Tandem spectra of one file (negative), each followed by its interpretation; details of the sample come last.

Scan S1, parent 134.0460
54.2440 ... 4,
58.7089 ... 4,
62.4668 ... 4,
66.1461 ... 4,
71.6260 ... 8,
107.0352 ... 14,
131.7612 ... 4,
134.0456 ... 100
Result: Tentative composition C4H8NO4-. A better scan would help confirm this. It comes off at 14.9 min. Collision energy 30.

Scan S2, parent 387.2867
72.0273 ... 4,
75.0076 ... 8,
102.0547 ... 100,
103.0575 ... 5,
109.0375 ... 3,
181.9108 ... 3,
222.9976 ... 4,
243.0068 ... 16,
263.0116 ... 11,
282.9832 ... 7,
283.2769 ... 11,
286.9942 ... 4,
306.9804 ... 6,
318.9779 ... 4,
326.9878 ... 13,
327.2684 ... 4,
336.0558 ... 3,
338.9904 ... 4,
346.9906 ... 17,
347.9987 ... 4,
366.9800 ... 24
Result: Ranked ion formulas (unconfirmed): C20H39N2O5- 0.10. It comes off at 15.0 min. Collision energy 30.

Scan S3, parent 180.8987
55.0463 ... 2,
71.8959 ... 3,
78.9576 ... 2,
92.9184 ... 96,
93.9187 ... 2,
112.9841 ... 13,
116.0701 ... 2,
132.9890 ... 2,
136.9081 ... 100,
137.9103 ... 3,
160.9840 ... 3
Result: Likely inorganic or metal-containing ion. It comes off at 15.0 min. Collision energy 30.

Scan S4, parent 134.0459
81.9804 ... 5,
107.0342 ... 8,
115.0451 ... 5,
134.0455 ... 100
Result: Tentative composition C4H8NO4-. It comes off at 15.1 min. Collision energy 30.

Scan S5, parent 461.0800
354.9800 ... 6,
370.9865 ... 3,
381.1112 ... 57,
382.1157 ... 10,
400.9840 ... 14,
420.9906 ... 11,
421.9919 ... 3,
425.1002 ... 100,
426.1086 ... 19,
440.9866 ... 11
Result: Neutral losses: HCl to 425.1002, HPO3 to 381.1112. It comes off at 15.2 min. Collision energy 30.

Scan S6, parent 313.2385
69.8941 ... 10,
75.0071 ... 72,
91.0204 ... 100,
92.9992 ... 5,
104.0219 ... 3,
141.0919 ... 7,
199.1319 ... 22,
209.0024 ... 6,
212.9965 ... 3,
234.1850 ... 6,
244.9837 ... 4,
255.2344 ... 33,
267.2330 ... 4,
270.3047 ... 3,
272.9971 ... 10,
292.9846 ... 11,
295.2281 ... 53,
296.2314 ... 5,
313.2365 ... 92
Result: C18H33O4-; most likely C18H34O4 as [M-H]-. No structure assigned. It comes off at 15.4 min. Collision energy 30.

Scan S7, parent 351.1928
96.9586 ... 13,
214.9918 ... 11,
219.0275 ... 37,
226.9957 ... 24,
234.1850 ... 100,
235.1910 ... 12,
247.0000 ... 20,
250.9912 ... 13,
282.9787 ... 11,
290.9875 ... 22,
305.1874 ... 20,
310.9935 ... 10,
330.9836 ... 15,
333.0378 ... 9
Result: Ranked ion formulas (unconfirmed): C18H27N2O5- 0.24. It comes off at 15.6 min. Collision energy 30.

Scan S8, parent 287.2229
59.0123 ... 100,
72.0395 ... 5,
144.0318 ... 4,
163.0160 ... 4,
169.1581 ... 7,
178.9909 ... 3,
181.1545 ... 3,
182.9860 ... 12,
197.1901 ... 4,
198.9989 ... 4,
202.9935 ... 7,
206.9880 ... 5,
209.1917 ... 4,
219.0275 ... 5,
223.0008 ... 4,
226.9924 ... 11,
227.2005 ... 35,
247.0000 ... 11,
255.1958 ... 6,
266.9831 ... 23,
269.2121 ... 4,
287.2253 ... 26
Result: Ion formula C16H31O4-; adduct and structure open. Much of the strong signal is not assigned to this ion. It comes off at 15.7 min. Collision energy 30.

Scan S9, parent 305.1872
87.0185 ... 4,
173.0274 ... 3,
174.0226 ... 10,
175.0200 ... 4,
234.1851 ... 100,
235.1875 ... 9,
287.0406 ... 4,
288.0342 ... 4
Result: Ranked ion formulas (unconfirmed): C17H25N2O3- 0.43. It comes off at 15.7 min. Collision energy 30.

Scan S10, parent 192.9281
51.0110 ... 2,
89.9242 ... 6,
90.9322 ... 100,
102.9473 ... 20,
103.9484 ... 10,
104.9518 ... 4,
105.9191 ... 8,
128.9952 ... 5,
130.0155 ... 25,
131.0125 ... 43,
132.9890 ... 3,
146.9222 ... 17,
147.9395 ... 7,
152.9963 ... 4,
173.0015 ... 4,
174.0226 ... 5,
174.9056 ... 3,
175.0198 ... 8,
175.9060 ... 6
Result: Likely inorganic or metal-containing ion. It comes off at 15.8 min. Collision energy 30.

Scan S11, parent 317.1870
246.1847 ... 100 <C16H24NO->,
247.1878 ... 11,
256.9839 ... 2
Result: Tentative composition C18H25N2O3-. It comes off at 16.2 min. Collision energy 30.

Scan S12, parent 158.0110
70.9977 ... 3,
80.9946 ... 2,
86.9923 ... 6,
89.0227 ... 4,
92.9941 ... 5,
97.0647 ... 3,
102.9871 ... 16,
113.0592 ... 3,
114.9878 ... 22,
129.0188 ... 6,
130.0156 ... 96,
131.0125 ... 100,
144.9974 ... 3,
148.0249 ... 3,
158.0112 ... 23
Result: Neutral losses: CO to 130.0156. It comes off at 16.3 min. Collision energy 30.

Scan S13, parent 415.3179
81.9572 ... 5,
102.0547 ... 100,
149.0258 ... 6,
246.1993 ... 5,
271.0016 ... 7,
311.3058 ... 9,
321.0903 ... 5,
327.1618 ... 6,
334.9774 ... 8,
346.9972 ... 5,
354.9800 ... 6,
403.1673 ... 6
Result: Ranked ion formulas (unconfirmed): C22H43N2O5- 0.18. It comes off at 16.3 min. Collision energy 30.

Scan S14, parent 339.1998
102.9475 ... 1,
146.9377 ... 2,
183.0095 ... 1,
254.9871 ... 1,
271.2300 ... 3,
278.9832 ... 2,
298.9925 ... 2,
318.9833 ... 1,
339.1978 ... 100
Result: Tentative composition C19H31O3S-. This spectrum alone may not be enough to confirm it. It comes off at 16.3 min. Collision energy 30.

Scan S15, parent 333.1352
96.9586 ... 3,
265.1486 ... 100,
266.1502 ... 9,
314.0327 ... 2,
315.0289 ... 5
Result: Ion formula C13H26NaO6S-; adduct and structure open. Another ion of the same compound would help confirm this. It comes off at 16.3 min. Collision energy 30.

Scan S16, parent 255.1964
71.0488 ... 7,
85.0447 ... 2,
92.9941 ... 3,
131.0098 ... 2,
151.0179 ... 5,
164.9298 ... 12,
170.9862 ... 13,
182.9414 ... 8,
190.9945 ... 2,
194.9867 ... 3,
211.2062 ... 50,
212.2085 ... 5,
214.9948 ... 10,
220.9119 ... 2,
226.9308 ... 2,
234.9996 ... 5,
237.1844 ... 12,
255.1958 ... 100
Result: C15H27O3-; most likely C15H28O3 as [M-H]-. No structure assigned. It comes off at 16.5 min. Collision energy 30.

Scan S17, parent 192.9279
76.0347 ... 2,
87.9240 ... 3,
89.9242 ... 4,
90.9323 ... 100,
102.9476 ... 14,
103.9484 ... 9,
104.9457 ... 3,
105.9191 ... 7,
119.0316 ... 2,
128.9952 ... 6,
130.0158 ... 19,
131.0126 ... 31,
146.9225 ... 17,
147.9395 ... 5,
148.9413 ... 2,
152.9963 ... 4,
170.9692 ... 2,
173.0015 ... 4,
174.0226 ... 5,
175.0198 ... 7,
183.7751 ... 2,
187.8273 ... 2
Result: Likely inorganic or metal-containing ion. It comes off at 16.5 min. Collision energy 30.

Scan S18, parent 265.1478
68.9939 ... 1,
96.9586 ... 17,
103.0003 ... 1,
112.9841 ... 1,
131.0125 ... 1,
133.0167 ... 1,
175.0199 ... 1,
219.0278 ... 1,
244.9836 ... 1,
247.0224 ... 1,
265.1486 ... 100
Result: Ranked ion formulas (unconfirmed): C12H25O4S- 0.72. The first would be C12H26O4S as [M-H]-. It comes off at 16.6 min. Collision energy 30.

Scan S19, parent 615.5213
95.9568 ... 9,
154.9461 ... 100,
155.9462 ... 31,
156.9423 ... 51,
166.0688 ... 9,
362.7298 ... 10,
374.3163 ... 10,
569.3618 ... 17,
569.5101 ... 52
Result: Likely inorganic or metal-containing ion. It comes off at 17.2 min. Collision energy 30.

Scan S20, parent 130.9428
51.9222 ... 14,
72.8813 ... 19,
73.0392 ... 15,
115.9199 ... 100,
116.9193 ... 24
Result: Likely inorganic or metal-containing ion. It comes off at 17.3 min. Collision energy 30.

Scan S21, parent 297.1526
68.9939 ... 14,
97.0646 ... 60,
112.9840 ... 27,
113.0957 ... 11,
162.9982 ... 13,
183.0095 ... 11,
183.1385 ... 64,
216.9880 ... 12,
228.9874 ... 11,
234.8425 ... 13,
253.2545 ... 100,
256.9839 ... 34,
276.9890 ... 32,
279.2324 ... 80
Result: Tentative composition C16H25O3S-. This spectrum alone may not be enough to confirm it. It comes off at 17.3 min. Collision energy 30.

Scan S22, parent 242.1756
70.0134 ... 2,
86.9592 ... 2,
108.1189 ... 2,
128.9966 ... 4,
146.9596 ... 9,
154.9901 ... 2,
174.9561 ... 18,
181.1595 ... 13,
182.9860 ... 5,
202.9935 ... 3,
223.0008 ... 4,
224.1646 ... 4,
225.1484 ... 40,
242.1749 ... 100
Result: Tentative composition C13H24NO3-. This spectrum alone may not be enough to confirm it. It comes off at 17.4 min. Collision energy 30.

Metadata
Source: Homo sapiens
Mass spectrometer: Agilent 6545 QTOF
This injection: genotype: control (empty vector); strain: MDA-MB-231; extract: 80% methanol; material: breast cancer cells; chromatography: Reversed phase; Agilent InfityLab Poroshell 120 SB-C18 (100 x 2.1mm, 2.7um)
Data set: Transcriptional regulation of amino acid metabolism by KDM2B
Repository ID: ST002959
